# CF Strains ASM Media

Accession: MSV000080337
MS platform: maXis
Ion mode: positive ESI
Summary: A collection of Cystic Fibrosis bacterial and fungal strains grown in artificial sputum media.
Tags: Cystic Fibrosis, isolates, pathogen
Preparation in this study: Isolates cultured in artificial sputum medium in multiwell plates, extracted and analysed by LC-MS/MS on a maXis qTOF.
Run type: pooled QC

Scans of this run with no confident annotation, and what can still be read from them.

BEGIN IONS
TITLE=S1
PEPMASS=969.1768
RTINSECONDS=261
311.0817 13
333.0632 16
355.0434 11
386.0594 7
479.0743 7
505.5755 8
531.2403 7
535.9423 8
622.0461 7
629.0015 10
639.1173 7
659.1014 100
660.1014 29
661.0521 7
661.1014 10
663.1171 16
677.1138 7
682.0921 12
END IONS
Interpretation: Ion formula probably C40H41O28+.

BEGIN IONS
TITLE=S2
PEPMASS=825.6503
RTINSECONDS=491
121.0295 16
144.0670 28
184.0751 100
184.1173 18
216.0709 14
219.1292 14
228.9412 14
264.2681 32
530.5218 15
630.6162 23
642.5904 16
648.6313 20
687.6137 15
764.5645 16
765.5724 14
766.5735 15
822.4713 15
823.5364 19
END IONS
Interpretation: Mass differences fit C3H9N to 766.5735. A weak lead: SM 42:4;O3, C47H89N2O7P, [M+H]+.

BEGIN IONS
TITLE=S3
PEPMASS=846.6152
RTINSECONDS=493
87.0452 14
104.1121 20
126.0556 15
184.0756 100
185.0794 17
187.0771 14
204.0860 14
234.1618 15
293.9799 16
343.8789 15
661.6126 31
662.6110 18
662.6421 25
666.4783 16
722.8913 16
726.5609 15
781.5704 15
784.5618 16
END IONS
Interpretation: Low-mass fragments fit 87.0452 C4H7O2+. No confident formula. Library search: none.

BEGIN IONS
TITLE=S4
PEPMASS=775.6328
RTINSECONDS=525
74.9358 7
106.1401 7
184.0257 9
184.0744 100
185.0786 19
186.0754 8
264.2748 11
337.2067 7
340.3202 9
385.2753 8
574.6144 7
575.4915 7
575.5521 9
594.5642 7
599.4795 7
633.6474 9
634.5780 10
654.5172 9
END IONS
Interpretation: Composition C43H88N2O7P+; not identified further.

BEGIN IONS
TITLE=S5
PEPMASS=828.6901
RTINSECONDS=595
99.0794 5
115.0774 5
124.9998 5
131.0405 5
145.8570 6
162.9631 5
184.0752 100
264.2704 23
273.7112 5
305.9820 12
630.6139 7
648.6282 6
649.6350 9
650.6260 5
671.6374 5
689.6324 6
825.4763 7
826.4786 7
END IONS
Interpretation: No confident formula. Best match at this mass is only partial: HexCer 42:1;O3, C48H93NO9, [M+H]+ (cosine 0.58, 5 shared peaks).

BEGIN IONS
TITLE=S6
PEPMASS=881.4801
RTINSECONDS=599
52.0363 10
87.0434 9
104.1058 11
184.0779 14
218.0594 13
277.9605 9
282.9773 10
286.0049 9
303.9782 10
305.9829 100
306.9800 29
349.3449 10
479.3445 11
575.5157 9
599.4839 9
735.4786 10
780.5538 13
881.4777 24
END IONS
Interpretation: Low-mass fragments fit 104.1058 C5H14NO+, 87.0434 C4H7O2+. No confident formula. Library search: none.
